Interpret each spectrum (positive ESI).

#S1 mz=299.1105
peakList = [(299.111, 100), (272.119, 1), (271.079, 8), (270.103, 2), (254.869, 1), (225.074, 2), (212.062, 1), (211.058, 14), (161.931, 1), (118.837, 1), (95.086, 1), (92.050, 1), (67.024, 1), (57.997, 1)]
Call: Tentatively Triethyl citrate, CCOC(=O)CC(O)(CC(=O)OCC)C(=O)OCC (C12H20O7, [M+Na]+). A better scan would help confirm this. Estimated probability 0.64. RT = 12.0 min.
Assigned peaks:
95.086: C7H11+
211.058: C8H12NaO5+ loss of C4H8O2
225.074: C9H14NaO5+ loss of C3H6O2
271.079: C10H16NaO7+ loss of C2H4
299.111: C12H20NaO7+ precursor
Chance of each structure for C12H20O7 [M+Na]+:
Triethyl citrate, CCOC(=O)CC(O)(CC(=O)OCC)C(=O)OCC, p=64%
CCOC(=O)C(CCC(CO)C(=O)O)C(=O)OCC, p=5%
triethyl 1-hydroxypropane-1,2,3-tricarboxylate, CCOC(=O)CC(C(=O)OCC)C(O)C(=O)OCC, p=3%
something else, p=28%

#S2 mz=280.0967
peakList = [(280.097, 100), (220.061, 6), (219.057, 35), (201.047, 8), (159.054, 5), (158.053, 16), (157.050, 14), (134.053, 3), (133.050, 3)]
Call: Best ion formula, uncertain: C18H16OP+. What was isolated is the M+1 isotope of that ion. RT = 12.4 min

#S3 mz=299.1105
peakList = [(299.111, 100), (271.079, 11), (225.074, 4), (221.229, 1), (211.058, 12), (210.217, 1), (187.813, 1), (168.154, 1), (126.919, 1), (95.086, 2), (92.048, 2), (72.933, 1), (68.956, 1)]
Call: [M+Na]+ of C12H20O7, probably Triethyl citrate, CCOC(=O)CC(O)(CC(=O)OCC)C(=O)OCC. Class: Carboxylic acids and derivatives. Estimated probability 0.90. RT = 12.4 min.
Assigned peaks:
95.086: C7H11+
211.058: C8H12NaO5+ loss of C4H8O2
225.074: C9H14NaO5+ loss of C3H6O2
271.079: C10H16NaO7+ loss of C2H4
299.111: C12H20NaO7+ precursor
Chance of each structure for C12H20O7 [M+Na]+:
Triethyl citrate, CCOC(=O)CC(O)(CC(=O)OCC)C(=O)OCC, p=90%
something else, p=10%

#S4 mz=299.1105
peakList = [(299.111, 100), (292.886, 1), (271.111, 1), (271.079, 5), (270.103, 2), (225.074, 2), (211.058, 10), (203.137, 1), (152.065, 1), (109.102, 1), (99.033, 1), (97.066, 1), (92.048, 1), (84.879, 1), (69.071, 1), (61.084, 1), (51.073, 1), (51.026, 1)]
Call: [M+Na]+ of C12H20O7, probably Triethyl citrate, CCOC(=O)CC(O)(CC(=O)OCC)C(=O)OCC. Class: Carboxylic acids and derivatives. Estimated probability 0.85. RT = 11.6 min.
Assigned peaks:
69.071: C5H9+
97.066: C6H9O+
109.102: C8H13+ loss of C4H7NaO7
211.058: C8H12NaO5+ loss of C4H8O2
225.074: C9H14NaO5+ loss of C3H6O2
271.079: C10H16NaO7+ loss of C2H4
299.111: C12H20NaO7+ precursor
Chance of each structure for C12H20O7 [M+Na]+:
Triethyl citrate, CCOC(=O)CC(O)(CC(=O)OCC)C(=O)OCC, p=85%
something else, p=15%

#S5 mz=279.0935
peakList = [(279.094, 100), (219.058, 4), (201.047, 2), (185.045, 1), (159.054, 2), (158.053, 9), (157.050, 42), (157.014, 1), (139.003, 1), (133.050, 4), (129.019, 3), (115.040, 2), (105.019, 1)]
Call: Best ion formula, uncertain: C18H16OP+. RT = 11.9 min

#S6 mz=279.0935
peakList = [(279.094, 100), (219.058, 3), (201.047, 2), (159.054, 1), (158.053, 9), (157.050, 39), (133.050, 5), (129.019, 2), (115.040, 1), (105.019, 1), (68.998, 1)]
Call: Best ion formula, uncertain: C18H16OP+. RT = 11.5 min

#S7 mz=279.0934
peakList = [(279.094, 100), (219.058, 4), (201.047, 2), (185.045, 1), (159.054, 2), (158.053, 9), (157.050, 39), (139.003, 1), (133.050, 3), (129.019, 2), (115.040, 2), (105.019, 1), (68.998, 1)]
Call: Best ion formula, uncertain: C18H16OP+. RT = 12.4 min

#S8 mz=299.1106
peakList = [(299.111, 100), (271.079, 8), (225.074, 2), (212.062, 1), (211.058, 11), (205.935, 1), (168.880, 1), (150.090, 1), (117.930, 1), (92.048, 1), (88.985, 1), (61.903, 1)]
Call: [M+Na]+ of C12H20O7, probably Triethyl citrate, CCOC(=O)CC(O)(CC(=O)OCC)C(=O)OCC. Class: Carboxylic acids and derivatives. Estimated probability 0.89. RT = 12.7 min.
Assigned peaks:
88.985: H2NaO4+
211.058: C8H12NaO5+ loss of C4H8O2
225.074: C9H14NaO5+ loss of C3H6O2
271.079: C10H16NaO7+ loss of C2H4
299.111: C12H20NaO7+ precursor
Chance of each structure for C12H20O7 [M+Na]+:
Triethyl citrate, CCOC(=O)CC(O)(CC(=O)OCC)C(=O)OCC, p=89%
something else, p=11%

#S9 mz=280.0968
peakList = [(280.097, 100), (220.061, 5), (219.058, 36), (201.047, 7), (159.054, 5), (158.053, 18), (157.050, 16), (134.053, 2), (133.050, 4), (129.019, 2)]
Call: Best ion formula, uncertain: C18H16OP+. What was isolated is the M+1 isotope of that ion. RT = 12.7 min

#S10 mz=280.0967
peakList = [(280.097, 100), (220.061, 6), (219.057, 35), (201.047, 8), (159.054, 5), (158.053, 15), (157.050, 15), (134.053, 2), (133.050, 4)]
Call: Best ion formula, uncertain: C18H16OP+. What was isolated is the M+1 isotope of that ion. RT = 11.8 min

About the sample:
Organism: Homo sapiens
MS platform: Q Exactive
Study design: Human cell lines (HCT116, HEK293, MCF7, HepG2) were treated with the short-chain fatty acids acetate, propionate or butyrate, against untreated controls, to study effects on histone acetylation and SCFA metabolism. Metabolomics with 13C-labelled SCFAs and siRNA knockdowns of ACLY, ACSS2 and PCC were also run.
Sample: material: cultured cells
Project: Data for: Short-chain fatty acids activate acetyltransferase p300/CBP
